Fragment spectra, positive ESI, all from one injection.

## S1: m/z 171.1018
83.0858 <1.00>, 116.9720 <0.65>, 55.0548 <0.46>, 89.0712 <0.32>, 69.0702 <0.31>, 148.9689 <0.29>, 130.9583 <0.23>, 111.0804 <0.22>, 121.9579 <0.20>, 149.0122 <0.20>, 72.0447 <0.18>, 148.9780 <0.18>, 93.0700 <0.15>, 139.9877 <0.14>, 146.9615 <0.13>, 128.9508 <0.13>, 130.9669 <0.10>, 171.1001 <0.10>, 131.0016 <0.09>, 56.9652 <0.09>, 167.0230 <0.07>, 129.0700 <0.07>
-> Composition C9H15O3+; not identified further. tR 7.8 min.

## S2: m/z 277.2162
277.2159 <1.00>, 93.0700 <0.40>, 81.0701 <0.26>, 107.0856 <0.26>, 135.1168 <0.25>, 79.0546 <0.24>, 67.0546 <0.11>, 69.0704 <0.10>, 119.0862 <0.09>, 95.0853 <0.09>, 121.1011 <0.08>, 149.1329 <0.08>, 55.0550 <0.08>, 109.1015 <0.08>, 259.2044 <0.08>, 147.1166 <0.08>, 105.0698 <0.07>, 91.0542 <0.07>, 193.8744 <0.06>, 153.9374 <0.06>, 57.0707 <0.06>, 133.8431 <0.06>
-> Probably FA 18:3;O, C18H30O3, as [M+H-H2O]+. Confidence 0.71. tR 8.2 min.
Peak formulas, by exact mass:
  m/z 55.0550 C4H7+
  m/z 57.0707 C4H9+
  m/z 67.0546 C5H7+
  m/z 69.0704 C5H9+
  m/z 79.0546 C6H7+ (C12H22O2 lost)
  m/z 81.0701 C6H9+ (C12H20O2 lost)
  m/z 91.0542 C7H7+ (C11H22O2 lost)
  m/z 93.0700 C7H9+ (C11H20O2 lost)
  m/z 95.0853 C7H11+ (C11H18O2 lost)
  m/z 105.0698 C8H9+ (C10H20O2 lost)
  m/z 107.0856 C8H11+ (C10H18O2 lost)
  m/z 109.1015 C8H13+ (C10H16O2 lost)
  m/z 119.0862 C9H11+ (C9H18O2 lost)
  m/z 121.1011 C9H13+ (C9H16O2 lost)
  m/z 135.1168 C10H15+ (C8H14O2 lost)
  m/z 147.1166 C11H15+ (C7H14O2 lost)
  m/z 149.1329 C11H17+ (C7H12O2 lost)
  m/z 277.2159 C18H29O2+ precursor

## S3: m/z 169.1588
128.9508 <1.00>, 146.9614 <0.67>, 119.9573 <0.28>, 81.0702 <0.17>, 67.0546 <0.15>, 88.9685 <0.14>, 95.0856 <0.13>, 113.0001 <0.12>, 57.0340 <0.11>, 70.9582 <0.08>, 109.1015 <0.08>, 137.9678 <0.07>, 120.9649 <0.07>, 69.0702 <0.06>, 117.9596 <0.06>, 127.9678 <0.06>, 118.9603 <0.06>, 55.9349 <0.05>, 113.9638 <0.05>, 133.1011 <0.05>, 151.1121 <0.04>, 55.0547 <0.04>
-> Ion formula probably C11H21O+. The call may need more than this one scan. Some main peaks are unassigned, so the spectrum may be mixed. tR 7.9 min.

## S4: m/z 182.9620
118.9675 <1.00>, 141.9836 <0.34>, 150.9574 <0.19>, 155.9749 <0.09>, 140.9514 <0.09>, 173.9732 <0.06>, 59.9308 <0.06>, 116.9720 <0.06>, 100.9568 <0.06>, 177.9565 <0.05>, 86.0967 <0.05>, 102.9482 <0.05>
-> Reads as inorganic or metal-containing ion. Confidence 0.80. tR 8.2 min.

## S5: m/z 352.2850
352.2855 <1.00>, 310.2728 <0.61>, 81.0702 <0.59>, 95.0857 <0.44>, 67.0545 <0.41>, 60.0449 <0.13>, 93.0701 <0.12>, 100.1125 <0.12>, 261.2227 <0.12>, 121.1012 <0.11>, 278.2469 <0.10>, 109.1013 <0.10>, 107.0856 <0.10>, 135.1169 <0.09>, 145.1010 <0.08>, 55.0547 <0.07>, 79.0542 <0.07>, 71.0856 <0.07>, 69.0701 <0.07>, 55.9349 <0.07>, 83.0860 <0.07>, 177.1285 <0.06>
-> Composition C21H38NO3+; not identified further. Confidence 0.99. tR 7.9 min.
Peak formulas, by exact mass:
  m/z 55.0547 C4H7+
  m/z 60.0449 C2H6NO+
  m/z 67.0545 C5H7+
  m/z 69.0701 C5H9+
  m/z 71.0856 C5H11+
  m/z 79.0542 C6H7+
  m/z 81.0702 C6H9+
  m/z 83.0860 C6H11+
  m/z 93.0701 C7H9+
  m/z 95.0857 C7H11+
  m/z 100.1125 C6H14N+
  m/z 107.0856 C8H11+
  m/z 109.1013 C8H13+
  m/z 121.1012 C9H13+
  m/z 135.1169 C10H15+
  m/z 145.1010 C11H13+
  m/z 177.1285 C12H17O+ (C9H21NO2 lost)
  m/z 261.2227 C18H29O+ (C3H9NO2 lost)
  m/z 352.2855 C21H38NO3+ precursor

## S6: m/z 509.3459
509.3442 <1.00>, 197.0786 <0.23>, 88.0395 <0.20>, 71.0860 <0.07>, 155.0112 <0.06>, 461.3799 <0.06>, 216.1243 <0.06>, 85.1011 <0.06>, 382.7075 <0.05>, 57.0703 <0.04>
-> Ion C27H50NaO7+, likely [M+Na]+ of C27H50O7; structure open. This scan alone may not settle the call. Confidence 0.77. tR 8.3 min.
Peak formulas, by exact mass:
  m/z 57.0703 C4H9+
  m/z 71.0860 C5H11+
  m/z 85.1011 C6H13+
  m/z 197.0786 C8H14NaO4+
  m/z 509.3442 C27H50NaO7+ precursor

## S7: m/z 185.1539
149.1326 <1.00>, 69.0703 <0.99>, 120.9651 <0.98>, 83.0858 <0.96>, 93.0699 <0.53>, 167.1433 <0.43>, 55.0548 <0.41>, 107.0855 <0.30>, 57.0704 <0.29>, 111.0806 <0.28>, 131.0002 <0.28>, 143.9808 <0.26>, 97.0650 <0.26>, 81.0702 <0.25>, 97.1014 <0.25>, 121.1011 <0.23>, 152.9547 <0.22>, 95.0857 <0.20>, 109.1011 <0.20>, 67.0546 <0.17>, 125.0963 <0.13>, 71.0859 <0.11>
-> Tentatively delta-Undecalactone, CCCCCCC1CCCC(=O)O1 or a related isomer (C11H20O2, [M+H]+). Confidence 0.64. tR 8.4 min.
Ranked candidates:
  delta-Undecalactone, CCCCCCC1CCCC(=O)O1 as [M+H]+, p=0.06
  11-hydroxyundecanoic acid, O=C(O)CCCCCCCCCCO as [M+H-H2O]+, p=0.06
  something else, p=0.88
Peak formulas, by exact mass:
  m/z 55.0548 C4H7+ (C7H14O2 lost)
  m/z 57.0704 C4H9+ (C7H12O2 lost)
  m/z 67.0546 C5H7+ (C6H14O2 lost)
  m/z 69.0703 C5H9+ (C6H12O2 lost)
  m/z 71.0859 C5H11+ (C6H10O2 lost)
  m/z 81.0702 C6H9+ (C5H12O2 lost)
  m/z 83.0858 C6H11+ (C5H10O2 lost)
  m/z 93.0699 C7H9+ (C4H12O2 lost)
  m/z 95.0857 C7H11+ (C4H10O2 lost)
  m/z 97.0650 C6H9O+ (C5H12O lost)
  m/z 97.1014 C7H13+ (C4H8O2 lost)
  m/z 107.0855 C8H11+ (C3H10O2 lost)
  m/z 109.1011 C8H13+ (C3H8O2 lost)
  m/z 111.0806 C7H11O+ (C4H10O lost)
  m/z 121.1011 C9H13+ (C2H8O2 lost)
  m/z 125.0963 C8H13O+ (C3H8O lost)
  m/z 149.1326 C11H17+ (2 H2O lost)
  m/z 167.1433 C11H19O+ (H2O lost)

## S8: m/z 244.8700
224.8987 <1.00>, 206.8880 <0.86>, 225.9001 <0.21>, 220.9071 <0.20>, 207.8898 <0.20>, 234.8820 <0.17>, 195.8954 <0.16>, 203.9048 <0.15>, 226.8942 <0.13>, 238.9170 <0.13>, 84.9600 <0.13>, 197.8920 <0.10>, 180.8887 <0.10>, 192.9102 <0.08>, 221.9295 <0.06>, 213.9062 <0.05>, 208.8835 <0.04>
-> Reads as inorganic or metal-containing ion. Confidence 0.80. tR 12.1 min.

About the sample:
Organism: Mus musculus
Acquired on: Q Exactive
Run details: extract: methanol-water (1:1); material: kidney; sex: female; method: C18 reverse phase, positive ESI, Q Exactive
Dataset: ABX 3D Mouse Plates 17-21
